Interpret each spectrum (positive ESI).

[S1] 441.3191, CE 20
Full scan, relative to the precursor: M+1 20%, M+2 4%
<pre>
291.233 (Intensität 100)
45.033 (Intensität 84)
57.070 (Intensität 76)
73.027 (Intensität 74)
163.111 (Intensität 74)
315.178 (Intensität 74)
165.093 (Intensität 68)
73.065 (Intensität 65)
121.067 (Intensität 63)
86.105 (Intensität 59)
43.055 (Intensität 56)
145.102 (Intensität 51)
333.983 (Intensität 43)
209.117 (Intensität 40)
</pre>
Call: Small ions: 163.111 C11H15O+, 73.065 C4H9O+, 57.070 C4H9+, 45.033 C2H5O+, 43.055 C3H7+. Formula: undetermined. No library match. Retention 1759 s.

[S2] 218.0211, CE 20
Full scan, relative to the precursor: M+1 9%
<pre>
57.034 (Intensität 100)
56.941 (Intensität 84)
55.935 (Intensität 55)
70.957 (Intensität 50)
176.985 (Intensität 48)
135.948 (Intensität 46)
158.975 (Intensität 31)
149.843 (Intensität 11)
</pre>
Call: Reads as inorganic or metal-containing ion. Retention 1757 s.

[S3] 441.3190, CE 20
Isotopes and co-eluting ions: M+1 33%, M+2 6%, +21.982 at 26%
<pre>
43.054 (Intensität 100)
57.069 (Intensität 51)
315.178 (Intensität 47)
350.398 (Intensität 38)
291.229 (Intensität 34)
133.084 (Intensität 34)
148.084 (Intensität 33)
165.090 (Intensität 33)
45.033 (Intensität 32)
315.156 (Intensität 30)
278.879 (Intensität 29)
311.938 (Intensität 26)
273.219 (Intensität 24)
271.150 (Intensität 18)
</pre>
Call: Small ions: 45.033 C2H5O+, 43.054 C3H7+. Formula: undetermined. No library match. Retention 1764 s.

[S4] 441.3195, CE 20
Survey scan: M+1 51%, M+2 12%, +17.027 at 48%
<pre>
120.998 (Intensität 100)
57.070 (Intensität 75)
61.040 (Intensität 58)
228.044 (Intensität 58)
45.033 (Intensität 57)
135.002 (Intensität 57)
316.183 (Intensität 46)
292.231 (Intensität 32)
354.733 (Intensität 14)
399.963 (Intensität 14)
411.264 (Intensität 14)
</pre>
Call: Small ions: 57.070 C4H9+, 45.033 C2H5O+. Formula: undetermined. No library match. Retention 1765 s.

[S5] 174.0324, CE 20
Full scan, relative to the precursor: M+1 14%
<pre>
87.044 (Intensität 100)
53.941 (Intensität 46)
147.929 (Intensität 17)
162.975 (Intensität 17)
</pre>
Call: Tentative composition C5H8N3O2S+. A better scan would help confirm this. Retention 1761 s.
Fragment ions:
- m/z 87.044 C4H7O2+ (loss of CHN3S)
Possible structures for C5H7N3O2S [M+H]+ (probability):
- Tiazotic acid, Cc1nc(SCC(=O)O)n[nH]1: 0.13
- something else: 0.87

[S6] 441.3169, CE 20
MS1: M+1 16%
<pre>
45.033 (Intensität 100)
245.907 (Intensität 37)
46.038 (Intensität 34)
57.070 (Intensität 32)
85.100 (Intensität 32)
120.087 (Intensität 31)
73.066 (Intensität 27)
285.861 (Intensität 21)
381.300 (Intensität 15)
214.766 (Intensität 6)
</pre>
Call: Small ions: 57.070 C4H9+, 45.033 C2H5O+. Formula: undetermined. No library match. Retention 1763 s.

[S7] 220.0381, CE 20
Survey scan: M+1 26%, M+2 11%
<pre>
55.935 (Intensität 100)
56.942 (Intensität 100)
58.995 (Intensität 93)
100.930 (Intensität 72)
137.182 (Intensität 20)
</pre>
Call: Reads as inorganic or metal-containing ion. Retention 1759 s.

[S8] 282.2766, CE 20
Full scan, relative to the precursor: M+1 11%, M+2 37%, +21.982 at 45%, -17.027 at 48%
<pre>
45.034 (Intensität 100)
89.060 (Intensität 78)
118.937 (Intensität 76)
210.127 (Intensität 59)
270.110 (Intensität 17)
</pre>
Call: Ion formula C18H36NO+; adduct and structure open. A better scan would help confirm this. Much of the strong signal is not assigned to this ion. Retention 1765 s.

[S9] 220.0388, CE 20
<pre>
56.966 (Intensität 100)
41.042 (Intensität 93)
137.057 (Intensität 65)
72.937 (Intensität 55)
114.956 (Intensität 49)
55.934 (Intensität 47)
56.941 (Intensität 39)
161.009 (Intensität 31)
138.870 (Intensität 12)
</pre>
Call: Reads as inorganic or metal-containing ion. Retention 1758 s.

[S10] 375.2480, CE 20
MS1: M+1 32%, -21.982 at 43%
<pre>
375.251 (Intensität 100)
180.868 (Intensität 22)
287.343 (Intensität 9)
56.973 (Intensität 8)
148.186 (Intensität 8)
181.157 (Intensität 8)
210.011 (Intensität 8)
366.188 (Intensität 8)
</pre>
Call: Tentative composition C21H36NaO4+. This ion alone may not settle the call. Retention 1765 s.

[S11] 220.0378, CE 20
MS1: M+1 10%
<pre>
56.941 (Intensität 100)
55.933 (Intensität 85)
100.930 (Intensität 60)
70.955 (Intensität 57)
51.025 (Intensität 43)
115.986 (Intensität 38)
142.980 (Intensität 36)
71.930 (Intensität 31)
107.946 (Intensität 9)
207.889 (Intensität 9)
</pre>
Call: Reads as inorganic or metal-containing ion. Retention 1763 s.

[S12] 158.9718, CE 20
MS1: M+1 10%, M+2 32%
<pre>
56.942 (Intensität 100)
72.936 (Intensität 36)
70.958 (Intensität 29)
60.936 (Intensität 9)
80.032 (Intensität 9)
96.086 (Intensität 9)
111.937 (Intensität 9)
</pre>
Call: Reads as inorganic or metal-containing ion. A better scan would help confirm this. Retention 1761 s.

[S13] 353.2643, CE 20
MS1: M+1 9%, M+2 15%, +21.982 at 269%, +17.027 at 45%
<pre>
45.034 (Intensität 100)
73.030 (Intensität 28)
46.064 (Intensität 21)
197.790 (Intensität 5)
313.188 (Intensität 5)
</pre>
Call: Small ions: 45.034 C2H5O+. Formula: undetermined. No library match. Retention 1756 s.

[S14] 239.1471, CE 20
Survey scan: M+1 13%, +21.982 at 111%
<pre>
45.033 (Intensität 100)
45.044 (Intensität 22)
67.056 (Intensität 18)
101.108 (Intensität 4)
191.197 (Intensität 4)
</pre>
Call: Likely pentaethylene glycol, OCCOCCOCCOCCOCCO (C10H22O6, [M+H]+). A better scan would help confirm this. Retention 1761 s.
Fragment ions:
- m/z 45.033 C2H5O+
Possible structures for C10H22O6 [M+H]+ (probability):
- pentaethylene glycol, OCCOCCOCCOCCOCCO: 0.72
- something else: 0.28

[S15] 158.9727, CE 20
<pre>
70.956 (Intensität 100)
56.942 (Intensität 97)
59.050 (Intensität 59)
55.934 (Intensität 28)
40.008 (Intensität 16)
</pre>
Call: Reads as inorganic or metal-containing ion. Retention 1758 s.

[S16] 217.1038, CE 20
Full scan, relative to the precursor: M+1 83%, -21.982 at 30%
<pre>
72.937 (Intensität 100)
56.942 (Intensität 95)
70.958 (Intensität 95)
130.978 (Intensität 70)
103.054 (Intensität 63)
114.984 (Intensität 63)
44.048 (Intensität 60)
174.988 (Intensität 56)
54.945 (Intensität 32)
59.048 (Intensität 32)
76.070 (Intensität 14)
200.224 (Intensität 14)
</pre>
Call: Reads as inorganic or metal-containing ion. A better scan would help confirm this. Retention 1758 s.

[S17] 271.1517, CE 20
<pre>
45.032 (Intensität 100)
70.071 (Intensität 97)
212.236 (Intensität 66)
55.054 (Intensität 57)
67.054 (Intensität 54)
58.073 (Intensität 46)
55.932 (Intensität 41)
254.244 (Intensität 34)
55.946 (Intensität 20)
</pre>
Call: Small ions: 67.054 C5H7+, 55.054 C4H7+. Formula: undetermined. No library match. Retention 1760 s.

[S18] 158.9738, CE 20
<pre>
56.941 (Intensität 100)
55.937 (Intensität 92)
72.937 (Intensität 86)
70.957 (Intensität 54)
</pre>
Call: Reads as inorganic or metal-containing ion. Retention 1757 s.

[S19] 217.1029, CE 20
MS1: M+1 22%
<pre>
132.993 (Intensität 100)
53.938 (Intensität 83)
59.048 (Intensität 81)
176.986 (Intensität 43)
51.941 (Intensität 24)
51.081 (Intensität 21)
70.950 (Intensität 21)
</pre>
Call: Reads as inorganic or metal-containing ion. A better scan would help confirm this. Retention 1763 s.

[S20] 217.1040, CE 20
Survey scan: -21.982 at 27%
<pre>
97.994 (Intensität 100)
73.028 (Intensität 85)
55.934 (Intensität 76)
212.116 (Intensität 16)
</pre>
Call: Reads as inorganic or metal-containing ion. A better scan would help confirm this. Retention 1761 s.

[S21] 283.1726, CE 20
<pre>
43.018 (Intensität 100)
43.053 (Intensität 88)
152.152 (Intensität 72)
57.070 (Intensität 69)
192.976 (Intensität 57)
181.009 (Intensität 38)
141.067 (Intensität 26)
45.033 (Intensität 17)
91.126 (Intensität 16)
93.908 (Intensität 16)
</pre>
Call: Small ions: 57.070 C4H9+, 45.033 C2H5O+, 43.018 C2H3O+. Formula: undetermined. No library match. The spectrum may be mixed. Retention 1763 s.

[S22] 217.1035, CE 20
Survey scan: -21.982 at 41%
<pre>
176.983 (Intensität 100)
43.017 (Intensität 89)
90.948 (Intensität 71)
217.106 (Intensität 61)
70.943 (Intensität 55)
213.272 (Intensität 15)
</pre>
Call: Reads as inorganic or metal-containing ion. A better scan would help confirm this. Retention 1762 s.

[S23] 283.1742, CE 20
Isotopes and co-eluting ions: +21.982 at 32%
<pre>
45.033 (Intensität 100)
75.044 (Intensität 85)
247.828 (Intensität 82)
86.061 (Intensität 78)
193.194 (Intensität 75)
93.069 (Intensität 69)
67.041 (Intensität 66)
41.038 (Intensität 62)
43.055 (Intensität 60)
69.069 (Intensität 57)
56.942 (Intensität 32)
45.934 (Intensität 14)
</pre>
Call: Small ions: 75.044 C3H7O2+, 69.069 C5H9+, 45.033 C2H5O+, 43.055 C3H7+, 41.038 C3H5+. Formula: undetermined. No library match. Retention 1761 s.

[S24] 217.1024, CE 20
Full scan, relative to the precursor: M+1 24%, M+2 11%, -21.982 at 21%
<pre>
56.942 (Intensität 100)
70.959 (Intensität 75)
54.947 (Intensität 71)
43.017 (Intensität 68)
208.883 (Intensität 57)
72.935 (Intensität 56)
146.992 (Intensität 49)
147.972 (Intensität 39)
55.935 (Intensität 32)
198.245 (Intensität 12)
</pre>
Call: Reads as inorganic or metal-containing ion. A better scan would help confirm this. Retention 1759 s.

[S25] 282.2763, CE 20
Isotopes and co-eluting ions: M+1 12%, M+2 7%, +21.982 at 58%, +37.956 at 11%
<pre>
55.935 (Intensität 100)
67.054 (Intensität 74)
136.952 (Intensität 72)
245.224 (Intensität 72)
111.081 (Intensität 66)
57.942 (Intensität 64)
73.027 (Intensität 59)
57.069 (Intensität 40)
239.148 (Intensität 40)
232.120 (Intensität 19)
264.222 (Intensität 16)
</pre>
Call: Small ions: 67.054 C5H7+, 57.069 C4H9+. Formula: undetermined. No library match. Retention 1757 s.

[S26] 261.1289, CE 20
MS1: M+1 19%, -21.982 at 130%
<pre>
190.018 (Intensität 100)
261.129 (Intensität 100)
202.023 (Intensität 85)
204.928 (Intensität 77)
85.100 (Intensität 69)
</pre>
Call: Tentative composition C10H22NaO6+. This ion alone may not settle the call. Much of the strong signal is not assigned to this ion. Retention 1761 s.

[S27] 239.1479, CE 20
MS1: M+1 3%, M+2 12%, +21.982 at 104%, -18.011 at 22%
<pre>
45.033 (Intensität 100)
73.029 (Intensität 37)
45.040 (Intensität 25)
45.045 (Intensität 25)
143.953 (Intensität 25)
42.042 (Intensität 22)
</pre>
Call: Likely pentaethylene glycol, OCCOCCOCCOCCOCCO (C10H22O6, [M+H]+). A better scan would help confirm this. Retention 1762 s.
Fragment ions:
- m/z 45.033 C2H5O+
- m/z 73.029 C3H5O2+
Possible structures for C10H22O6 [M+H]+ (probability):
- pentaethylene glycol, OCCOCCOCCOCCOCCO: 0.72
- something else: 0.28

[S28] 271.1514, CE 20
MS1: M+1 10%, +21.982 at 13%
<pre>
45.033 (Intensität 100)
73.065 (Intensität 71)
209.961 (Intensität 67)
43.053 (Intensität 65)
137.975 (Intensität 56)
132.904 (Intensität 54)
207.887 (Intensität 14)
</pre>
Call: Small ions: 73.065 C4H9O+, 45.033 C2H5O+, 43.053 C3H7+. Formula: undetermined. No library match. Retention 1760 s.

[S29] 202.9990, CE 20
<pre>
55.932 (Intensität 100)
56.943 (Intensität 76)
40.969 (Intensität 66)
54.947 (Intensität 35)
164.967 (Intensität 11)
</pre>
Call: Reads as inorganic or metal-containing ion. Retention 1764 s.

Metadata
Species: Homo sapiens
Instrument: Bruker TIMS tof MS
Preparation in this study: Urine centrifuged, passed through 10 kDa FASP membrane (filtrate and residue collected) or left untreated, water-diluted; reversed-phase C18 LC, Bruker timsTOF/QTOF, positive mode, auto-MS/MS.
Material: urine
Extract: FASP residue (concentrate)
Sample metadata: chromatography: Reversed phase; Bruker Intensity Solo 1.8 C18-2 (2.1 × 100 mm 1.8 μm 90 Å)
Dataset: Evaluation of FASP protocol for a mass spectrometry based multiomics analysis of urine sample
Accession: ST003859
